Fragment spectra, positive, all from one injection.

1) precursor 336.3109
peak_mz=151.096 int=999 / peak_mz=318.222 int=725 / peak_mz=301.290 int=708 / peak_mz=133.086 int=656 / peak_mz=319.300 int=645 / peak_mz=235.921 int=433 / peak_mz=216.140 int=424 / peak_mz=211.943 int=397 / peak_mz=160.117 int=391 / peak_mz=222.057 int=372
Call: Composition C18H42NO4+; not identified further. This ion alone may not settle the call. Retention time: 480 s.

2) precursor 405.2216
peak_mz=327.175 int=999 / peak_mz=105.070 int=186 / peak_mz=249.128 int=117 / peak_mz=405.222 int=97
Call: Best ion formula, uncertain: C30H29O+. Retention time: 481 s.
Assigned peaks: 105.070 C8H9+; 249.128 C18H17O+; 327.175 C24H23O+; 405.222 C30H29O+ precursor

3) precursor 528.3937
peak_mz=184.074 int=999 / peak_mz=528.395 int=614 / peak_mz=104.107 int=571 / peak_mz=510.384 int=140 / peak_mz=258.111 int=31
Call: Losses from the precursor: H2O to 510.384. Low-mass fragments fit 104.107 C5H14NO+. Often a marker: 104.107 (choline); isomers are possible. Formula: undetermined. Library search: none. Retention time: 482 s.

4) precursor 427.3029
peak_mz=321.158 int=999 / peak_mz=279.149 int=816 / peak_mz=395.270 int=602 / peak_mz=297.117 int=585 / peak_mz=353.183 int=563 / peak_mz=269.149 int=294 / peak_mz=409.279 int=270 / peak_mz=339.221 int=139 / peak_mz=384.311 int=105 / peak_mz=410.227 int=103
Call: Best ion formula, uncertain: C22H44NaO6+. This ion alone may not settle the call. Some main peaks are unassigned, so the spectrum may be mixed. Retention time: 497 s.

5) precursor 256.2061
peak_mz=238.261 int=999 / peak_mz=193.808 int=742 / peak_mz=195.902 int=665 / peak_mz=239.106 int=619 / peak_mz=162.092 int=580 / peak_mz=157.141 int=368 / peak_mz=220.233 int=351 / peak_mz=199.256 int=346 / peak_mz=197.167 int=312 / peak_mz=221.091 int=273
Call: Formula: undetermined. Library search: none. Retention time: 502 s.

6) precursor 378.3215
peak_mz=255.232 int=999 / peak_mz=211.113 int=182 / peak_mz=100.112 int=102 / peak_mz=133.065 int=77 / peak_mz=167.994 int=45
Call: Low-mass fragments fit 100.112 C6H14N+. Formula candidates: C20H44NO5+, score 0.12. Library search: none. Retention time: 506 s.

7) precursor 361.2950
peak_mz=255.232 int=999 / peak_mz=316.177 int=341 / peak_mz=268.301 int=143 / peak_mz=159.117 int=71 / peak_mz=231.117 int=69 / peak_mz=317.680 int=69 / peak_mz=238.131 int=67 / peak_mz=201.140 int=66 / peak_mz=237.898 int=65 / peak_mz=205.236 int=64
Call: [M+H]+ of C20H40O5; a weak lead is 2-[2-(2-hydroxyethoxy)ethoxy]ethyl tetradecanoate, CCCCCCCCCCCCCC(=O)OCCOCCOCCO or something close to it. This scan alone may not settle the call. Retention time: 506 s.
Assigned peaks: 159.117 C12H15+; 255.232 C16H31O2+
Structure candidates for C20H40O5 [M+H]+, most likely first: 54% 2-[2-(2-hydroxyethoxy)ethoxy]ethyl tetradecanoate, CCCCCCCCCCCCCC(=O)OCCOCCOCCO; 46% none of these

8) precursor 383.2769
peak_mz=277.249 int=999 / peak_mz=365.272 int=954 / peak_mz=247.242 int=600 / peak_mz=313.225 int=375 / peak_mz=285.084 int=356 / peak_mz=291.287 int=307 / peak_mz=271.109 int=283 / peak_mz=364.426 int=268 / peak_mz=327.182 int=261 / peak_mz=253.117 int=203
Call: Best ion formula, uncertain: C20H40NaO5+. This ion alone may not settle the call. Retention time: 509 s.

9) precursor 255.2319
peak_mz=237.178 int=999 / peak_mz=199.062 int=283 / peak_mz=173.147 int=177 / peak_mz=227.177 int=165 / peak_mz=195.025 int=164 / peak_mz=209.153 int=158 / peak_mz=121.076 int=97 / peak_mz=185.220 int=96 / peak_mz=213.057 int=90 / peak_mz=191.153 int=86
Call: Composition C16H31O2+; not identified further. This scan alone may not settle the call. Some main peaks are unassigned, so the spectrum may be mixed. Retention time: 515 s.

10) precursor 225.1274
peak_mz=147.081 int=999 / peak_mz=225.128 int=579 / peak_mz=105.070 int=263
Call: Likely formula C16H16O ([M+H]+, ion C16H17O+). Retention time: 516 s.
Assigned peaks: 105.070 C8H9+; 147.081 C10H11O+; 225.128 C16H17O+ precursor

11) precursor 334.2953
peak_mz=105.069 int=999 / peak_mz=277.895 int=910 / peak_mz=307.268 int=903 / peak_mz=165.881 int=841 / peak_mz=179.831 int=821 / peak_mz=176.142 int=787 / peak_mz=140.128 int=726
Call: Best ion formula, uncertain: C18H40NO4+. This ion alone may not settle the call. Retention time: 520 s.

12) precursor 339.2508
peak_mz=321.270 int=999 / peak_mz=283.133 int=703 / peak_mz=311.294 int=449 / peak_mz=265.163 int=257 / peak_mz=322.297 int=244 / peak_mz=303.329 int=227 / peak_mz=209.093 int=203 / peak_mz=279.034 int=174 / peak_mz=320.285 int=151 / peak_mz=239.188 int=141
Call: Composition C18H36NaO4+; not identified further. This ion alone may not settle the call. Some main peaks are unassigned, so the spectrum may be mixed. Retention time: 521 s.

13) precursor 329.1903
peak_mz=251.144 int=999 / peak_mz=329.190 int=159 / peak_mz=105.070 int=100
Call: Best ion formula, uncertain: C24H25O+. Retention time: 521 s.
Assigned peaks: 105.070 C8H9+; 251.144 C18H19O+; 329.190 C24H25O+ precursor

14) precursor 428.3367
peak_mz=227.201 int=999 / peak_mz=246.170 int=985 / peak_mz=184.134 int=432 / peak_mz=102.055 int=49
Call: Formula candidates: C24H46NO5+, score 0.60. If C24H46NO5+: fragment formulas: 246.170 C12H24NO4+, 227.201 C14H27O2+, 184.134 C10H18NO2+, 102.055 C4H8NO2+. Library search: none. Retention time: 524 s.

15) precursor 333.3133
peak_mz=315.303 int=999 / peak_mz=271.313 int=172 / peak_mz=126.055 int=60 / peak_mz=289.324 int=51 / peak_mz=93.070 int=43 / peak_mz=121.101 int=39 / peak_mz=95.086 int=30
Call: Losses from the precursor: H2O to 315.303. Low-mass fragments fit 126.055 C6H8NO2+. Formula candidates: C21H42NaO+, score 0.22. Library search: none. Retention time: 530 s.

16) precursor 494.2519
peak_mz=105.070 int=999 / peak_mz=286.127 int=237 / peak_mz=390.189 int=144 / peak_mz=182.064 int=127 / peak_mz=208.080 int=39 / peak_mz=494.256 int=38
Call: Low-mass fragments fit 105.070 C8H9+. Formula: undetermined. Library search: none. Retention time: 531 s.

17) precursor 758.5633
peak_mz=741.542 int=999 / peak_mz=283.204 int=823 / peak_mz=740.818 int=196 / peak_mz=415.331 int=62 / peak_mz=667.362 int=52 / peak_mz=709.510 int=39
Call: Composition C38H80NO13+; not identified further. This scan alone may not settle the call. Retention time: 532 s.

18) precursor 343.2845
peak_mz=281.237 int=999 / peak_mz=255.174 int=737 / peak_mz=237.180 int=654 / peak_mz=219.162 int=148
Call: Composition C20H39O4+; not identified further. This scan alone may not settle the call. Some main peaks are unassigned, so the spectrum may be mixed. Retention time: 534 s.

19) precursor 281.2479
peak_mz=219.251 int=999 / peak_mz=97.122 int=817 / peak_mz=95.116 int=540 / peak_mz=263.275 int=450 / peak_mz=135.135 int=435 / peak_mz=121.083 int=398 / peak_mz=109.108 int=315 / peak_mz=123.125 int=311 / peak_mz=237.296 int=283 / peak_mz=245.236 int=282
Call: Best ion formula, uncertain: C18H33O2+. Some main peaks are unassigned, so the spectrum may be mixed. Retention time: 535 s.

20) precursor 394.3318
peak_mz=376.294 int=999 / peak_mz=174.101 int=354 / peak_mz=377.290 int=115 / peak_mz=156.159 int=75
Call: Best ion formula, uncertain: C24H44NO3+. This scan alone may not settle the call. Retention time: 535 s.

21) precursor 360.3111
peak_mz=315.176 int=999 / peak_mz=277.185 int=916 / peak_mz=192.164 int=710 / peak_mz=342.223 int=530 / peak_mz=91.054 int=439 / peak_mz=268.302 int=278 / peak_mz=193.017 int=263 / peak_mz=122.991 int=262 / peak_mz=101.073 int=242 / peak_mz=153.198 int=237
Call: Best ion formula, uncertain: C20H42NO4+. This ion alone may not settle the call. Retention time: 537 s.

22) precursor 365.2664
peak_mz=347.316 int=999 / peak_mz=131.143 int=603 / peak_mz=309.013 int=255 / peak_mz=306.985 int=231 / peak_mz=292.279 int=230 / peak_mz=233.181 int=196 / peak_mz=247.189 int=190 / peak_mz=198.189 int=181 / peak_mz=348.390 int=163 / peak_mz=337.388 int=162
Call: Low-mass fragments fit 131.143 C8H19O+. Formula: undetermined. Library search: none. Retention time: 537 s.

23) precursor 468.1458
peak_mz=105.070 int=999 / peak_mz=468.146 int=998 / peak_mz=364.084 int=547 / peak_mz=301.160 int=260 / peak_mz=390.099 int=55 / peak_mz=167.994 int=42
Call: Best ion formula, uncertain: C29H26NOS2+. Retention time: 539 s.
Assigned peaks: 105.070 C8H9+; 167.994 C7H6NS2+; 301.160 C22H21O+; 364.084 C21H18NOS2+; 390.099 C23H20NOS2+; 468.146 C29H26NOS2+ precursor

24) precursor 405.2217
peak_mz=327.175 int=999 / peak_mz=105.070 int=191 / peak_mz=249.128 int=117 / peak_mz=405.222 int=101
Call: Best ion formula, uncertain: C30H29O+. Retention time: 543 s.
Assigned peaks: 105.070 C8H9+; 249.128 C18H17O+; 327.175 C24H23O+; 405.222 C30H29O+ precursor

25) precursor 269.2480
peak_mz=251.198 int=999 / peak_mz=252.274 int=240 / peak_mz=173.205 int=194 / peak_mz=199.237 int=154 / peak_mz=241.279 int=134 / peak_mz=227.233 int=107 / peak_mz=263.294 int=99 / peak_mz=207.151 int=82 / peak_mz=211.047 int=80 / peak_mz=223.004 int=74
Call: Composition C17H33O2+; not identified further. This scan alone may not settle the call. Some main peaks are unassigned, so the spectrum may be mixed. Retention time: 555 s.

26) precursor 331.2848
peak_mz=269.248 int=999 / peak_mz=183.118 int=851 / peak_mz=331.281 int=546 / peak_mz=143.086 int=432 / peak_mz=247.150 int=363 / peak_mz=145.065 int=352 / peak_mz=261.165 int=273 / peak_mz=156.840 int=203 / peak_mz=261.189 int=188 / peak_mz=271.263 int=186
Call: Best ion formula, uncertain: C19H39O4+. Retention time: 557 s.

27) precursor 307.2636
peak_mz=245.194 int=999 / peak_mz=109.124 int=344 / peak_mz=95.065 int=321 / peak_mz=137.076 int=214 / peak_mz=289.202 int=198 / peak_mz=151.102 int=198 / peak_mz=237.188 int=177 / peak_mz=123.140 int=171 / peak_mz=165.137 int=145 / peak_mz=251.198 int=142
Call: Best ion formula, uncertain: C20H35O2+. Some main peaks are unassigned, so the spectrum may be mixed. Retention time: 564 s.

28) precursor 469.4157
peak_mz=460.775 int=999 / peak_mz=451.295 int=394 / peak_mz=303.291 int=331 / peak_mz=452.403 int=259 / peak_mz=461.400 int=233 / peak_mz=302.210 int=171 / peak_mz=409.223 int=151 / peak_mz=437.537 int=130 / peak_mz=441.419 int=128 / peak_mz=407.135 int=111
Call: Composition C31H53N2O+; not identified further. This scan alone may not settle the call. Some main peaks are unassigned, so the spectrum may be mixed. Retention time: 569 s.

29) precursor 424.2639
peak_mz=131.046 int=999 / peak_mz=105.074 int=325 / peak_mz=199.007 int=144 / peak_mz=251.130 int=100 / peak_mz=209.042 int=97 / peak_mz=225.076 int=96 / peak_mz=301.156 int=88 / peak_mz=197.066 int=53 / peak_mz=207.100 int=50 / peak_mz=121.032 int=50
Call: Composition C30H34NO+; not identified further. This scan alone may not settle the call. Some main peaks are unassigned, so the spectrum may be mixed. Retention time: 575 s.

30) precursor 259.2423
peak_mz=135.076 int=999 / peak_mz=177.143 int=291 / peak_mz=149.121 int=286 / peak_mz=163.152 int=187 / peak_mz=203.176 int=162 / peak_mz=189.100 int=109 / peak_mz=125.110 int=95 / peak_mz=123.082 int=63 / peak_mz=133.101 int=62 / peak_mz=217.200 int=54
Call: Composition C19H31+; not identified further. This scan alone may not settle the call. Some main peaks are unassigned, so the spectrum may be mixed. Retention time: 576 s.

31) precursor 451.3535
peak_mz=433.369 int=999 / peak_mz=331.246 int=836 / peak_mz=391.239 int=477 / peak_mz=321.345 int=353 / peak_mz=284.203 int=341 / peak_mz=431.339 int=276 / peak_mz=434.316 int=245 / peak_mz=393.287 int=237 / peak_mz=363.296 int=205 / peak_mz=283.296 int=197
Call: Best ion formula, uncertain: C26H47N2O4+. This scan alone may not settle the call. Some main peaks are unassigned, so the spectrum may be mixed. Retention time: 578 s.

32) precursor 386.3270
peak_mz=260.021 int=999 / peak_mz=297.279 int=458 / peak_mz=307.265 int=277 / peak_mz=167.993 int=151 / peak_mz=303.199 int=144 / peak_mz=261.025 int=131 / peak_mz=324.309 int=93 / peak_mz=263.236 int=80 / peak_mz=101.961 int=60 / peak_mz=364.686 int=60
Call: Best ion formula, uncertain: C22H44NO4+. This scan alone may not settle the call. Retention time: 579 s.

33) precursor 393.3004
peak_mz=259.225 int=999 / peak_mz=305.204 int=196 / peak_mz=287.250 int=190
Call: Composition C24H41O4+; not identified further. This scan alone may not settle the call. Retention time: 583 s.

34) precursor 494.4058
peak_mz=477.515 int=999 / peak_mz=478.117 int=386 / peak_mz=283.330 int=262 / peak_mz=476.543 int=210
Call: Best ion formula, uncertain: C26H56NO7+. This scan alone may not settle the call. Some main peaks are unassigned, so the spectrum may be mixed. Retention time: 586 s.

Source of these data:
Organism or sample type: Homo sapiens
MS platform: LTQ Orbitrap Velos
Study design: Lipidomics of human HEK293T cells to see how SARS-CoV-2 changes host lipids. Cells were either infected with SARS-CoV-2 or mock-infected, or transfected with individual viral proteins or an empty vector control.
Strain: HEK293T-ACE2
Material: cells
Treatment: SARS-CoV-2 infection (USA-WA1/2020)
Project: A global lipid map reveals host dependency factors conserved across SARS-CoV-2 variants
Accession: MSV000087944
